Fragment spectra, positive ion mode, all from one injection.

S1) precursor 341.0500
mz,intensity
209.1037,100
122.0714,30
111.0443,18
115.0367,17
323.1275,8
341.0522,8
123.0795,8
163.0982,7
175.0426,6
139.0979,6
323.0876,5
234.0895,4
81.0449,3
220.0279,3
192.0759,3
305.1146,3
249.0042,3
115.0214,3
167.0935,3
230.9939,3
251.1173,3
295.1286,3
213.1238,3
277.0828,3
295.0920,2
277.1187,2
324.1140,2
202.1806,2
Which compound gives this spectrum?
Ion formula probably C9H18NaO10S+. Eluted at 38 s.

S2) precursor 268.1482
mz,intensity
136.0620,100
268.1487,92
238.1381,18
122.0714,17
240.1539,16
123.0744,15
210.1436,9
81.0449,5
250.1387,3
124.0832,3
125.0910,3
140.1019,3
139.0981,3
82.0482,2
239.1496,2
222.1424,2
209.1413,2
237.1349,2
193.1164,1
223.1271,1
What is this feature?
Ion formula probably C12H19N4O3+. What was isolated is the M+1 isotope of that ion. Eluted at 58 s.

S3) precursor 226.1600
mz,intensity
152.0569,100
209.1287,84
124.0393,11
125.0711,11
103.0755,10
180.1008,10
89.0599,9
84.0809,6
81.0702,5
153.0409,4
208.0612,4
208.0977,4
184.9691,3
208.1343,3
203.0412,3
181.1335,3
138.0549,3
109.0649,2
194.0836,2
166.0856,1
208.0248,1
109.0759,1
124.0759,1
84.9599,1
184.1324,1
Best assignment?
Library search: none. No confident formula. Eluted at 61 s.

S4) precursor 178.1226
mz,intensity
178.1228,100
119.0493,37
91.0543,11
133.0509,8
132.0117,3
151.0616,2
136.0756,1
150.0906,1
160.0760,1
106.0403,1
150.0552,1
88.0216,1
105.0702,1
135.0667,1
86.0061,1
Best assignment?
The ion is C11H16NO+. This scan alone may not settle the call. Eluted at 75 s.

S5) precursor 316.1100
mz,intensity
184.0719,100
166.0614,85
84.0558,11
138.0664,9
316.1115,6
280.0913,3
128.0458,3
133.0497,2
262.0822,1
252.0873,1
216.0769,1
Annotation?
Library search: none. No confident formula. Fragments with one fitting formula: 138.0664 C6H8N3O+, 84.0558 C3H6N3+. Eluted at 96 s.

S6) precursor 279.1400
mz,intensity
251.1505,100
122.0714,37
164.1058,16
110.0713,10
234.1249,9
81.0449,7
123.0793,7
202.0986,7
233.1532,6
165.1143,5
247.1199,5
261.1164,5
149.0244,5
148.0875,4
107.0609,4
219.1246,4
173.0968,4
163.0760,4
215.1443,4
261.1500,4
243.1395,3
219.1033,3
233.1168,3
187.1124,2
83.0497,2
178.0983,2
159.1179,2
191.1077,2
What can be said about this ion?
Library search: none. No confident formula. Fragments with one fitting formula: 122.0714 C6H8N3+, 110.0713 C5H8N3+. Eluted at 96 s.

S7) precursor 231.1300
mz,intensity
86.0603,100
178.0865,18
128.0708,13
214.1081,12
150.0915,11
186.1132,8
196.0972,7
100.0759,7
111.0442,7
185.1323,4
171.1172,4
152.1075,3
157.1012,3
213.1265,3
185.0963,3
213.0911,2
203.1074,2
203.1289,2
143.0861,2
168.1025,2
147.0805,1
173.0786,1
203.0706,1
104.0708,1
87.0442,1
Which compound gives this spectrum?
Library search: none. No confident formula. Eluted at 106 s.

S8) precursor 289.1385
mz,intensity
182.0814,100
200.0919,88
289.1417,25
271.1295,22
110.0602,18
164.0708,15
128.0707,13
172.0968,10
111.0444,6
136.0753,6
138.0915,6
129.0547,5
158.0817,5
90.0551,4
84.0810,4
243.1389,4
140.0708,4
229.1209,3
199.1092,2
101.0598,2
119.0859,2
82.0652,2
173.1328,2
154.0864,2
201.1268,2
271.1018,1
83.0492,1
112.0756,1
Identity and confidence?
Fragments: 271.1295 C12H19N2O5+, 200.0919 C9H14NO4+, 182.0814 C9H12NO3+, 164.0708 C9H10NO2+, 128.0707 C6H10NO2+, 110.0602 C6H8NO+. Likely formula C12H20N2O6 ([M+H]+, ion C12H21N2O6+). Eluted at 121 s.
Ranked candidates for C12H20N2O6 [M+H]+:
CC(NC(=O)CCCCC(=O)NC(C)C(=O)O)C(=O)O, p=0.35
none of these, p=0.65

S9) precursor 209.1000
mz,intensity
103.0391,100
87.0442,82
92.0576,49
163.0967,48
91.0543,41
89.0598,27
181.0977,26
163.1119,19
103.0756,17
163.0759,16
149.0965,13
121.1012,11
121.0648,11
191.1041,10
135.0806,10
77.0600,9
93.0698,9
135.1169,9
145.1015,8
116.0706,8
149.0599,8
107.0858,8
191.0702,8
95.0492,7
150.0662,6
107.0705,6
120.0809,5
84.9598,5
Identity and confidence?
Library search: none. No confident formula. Fragments with one fitting formula: 163.1119 C11H15O+, 149.0965 C10H13O+, 135.1169 C10H15+, 135.0806 C9H11O+, 121.1012 C9H13+, 121.0648 C8H9O+, 93.0698 C7H9+, 91.0543 C7H7+. Eluted at 123 s.

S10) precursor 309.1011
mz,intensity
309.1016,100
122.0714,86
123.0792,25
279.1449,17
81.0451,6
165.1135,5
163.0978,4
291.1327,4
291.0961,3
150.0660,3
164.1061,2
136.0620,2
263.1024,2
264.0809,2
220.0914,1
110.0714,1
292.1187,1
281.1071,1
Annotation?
Fragments: 165.1135 C8H13N4+, 122.0714 C6H8N3+, 81.0451 C4H5N2+. Tentatively cycotiamine, CC(=C1CCOC(=O)S1)N(C=O)Cc1cnc(C)nc1N (C13H16N4O3S, [M+H]+). Eluted at 137 s.
Ranked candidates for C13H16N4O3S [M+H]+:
cycotiamine, CC(=C1CCOC(=O)S1)N(C=O)Cc1cnc(C)nc1N, p=0.53
none of these, p=0.47

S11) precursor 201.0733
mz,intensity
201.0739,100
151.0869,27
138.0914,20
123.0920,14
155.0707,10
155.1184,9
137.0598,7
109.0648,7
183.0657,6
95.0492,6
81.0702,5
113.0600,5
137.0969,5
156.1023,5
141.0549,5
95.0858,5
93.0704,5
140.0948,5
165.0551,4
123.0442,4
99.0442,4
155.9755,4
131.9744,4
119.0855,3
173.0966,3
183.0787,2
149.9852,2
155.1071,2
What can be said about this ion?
Ion formula probably C7H14NaO5+. Another ion of the same compound would help confirm this. Eluted at 138 s.

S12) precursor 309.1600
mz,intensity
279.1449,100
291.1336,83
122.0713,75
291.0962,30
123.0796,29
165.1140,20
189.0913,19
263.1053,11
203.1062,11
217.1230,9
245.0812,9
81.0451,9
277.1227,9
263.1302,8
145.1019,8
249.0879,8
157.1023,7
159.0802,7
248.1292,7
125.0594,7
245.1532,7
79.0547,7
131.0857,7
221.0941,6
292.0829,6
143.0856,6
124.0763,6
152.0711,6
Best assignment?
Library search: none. No confident formula. Fragments with one fitting formula: 152.0711 C8H10NO2+, 145.1019 C11H13+, 143.0856 C11H11+, 131.0857 C10H11+, 124.0763 C7H10NO+, 122.0713 C6H8N3+, 81.0451 C4H5N2+, 79.0547 C6H7+. Eluted at 146 s.

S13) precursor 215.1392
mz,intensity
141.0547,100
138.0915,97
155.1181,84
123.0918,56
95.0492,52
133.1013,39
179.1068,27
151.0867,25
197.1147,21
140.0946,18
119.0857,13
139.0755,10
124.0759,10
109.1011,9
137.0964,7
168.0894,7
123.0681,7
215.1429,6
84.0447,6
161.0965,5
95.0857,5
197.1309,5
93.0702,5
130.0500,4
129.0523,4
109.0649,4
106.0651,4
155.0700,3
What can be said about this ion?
Ion formula probably C10H19N2O3+. Eluted at 155 s.

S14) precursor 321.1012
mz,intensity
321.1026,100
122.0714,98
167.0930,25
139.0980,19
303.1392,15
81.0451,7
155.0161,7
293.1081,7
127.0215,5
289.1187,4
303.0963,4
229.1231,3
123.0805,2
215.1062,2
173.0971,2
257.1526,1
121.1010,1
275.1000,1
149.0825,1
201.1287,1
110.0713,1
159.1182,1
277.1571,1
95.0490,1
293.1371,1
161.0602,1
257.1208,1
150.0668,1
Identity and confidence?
Ion formula probably C14H17N4O3S+. Eluted at 155 s.

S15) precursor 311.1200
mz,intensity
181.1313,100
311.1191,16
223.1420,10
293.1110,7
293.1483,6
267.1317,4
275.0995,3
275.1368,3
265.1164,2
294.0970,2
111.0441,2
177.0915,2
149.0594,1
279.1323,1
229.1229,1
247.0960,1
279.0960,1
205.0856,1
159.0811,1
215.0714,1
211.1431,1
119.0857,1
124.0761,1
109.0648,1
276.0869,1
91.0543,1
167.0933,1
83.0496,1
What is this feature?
Likely formula C12H20N2O6 ([M+Na]+, ion C12H20N2NaO6+). Another ion of the same compound would help confirm this. Eluted at 180 s.

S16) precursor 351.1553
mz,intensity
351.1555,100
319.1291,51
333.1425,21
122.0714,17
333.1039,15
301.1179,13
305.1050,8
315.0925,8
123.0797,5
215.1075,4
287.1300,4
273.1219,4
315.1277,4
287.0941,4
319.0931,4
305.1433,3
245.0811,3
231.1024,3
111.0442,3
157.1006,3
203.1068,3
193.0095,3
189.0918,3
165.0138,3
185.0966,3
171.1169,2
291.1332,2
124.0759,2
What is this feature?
Peaks explained: 319.1291 C16H19N2O5+, 301.1179 C16H17N2O4+, 245.0811 C14H13O4+, 231.1024 C14H15O3+, 215.1075 C14H15O2+, 123.0797 C8H11O+. Ion formula probably C17H23N2O6+. Eluted at 182 s.

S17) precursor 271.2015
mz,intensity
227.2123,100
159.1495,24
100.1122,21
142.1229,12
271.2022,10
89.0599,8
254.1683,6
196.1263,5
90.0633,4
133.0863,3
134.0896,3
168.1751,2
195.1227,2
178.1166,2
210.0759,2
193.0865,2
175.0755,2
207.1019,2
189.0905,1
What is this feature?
Peaks explained: 227.2123 C13H27N2O+, 159.1495 C8H19N2O+, 100.1122 C6H14N+. Likely formula C14H26N2O3 ([M+H]+, ion C14H27N2O3+). Eluted at 184 s.

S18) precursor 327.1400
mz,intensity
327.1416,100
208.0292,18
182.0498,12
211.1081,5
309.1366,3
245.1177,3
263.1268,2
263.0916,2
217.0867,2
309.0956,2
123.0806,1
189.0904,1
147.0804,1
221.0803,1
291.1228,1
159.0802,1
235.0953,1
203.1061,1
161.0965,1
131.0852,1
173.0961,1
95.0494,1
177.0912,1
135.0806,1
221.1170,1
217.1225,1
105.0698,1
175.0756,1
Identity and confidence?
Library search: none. No confident formula. Fragments with one fitting formula: 135.0806 C9H11O+, 131.0852 C10H11+, 123.0806 C8H11O+, 105.0698 C8H9+, 95.0494 C6H7O+. Eluted at 223 s.

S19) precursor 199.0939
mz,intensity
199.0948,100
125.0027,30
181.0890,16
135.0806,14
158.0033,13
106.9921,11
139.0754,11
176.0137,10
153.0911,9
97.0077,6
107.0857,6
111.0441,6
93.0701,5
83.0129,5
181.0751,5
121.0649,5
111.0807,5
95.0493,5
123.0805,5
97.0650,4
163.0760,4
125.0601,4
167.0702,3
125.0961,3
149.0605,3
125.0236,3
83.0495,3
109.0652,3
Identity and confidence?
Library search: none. No confident formula. Fragments with one fitting formula: 125.0601 C7H9O2+, 125.0236 C6H5O3+. Eluted at 226 s.

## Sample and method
Organism or sample type: Pseudo-nitzschia delicatissima
Instrument: Q-Exactive
This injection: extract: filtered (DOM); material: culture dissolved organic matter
Title: Pseudonitzschia Metabolomes
Accession: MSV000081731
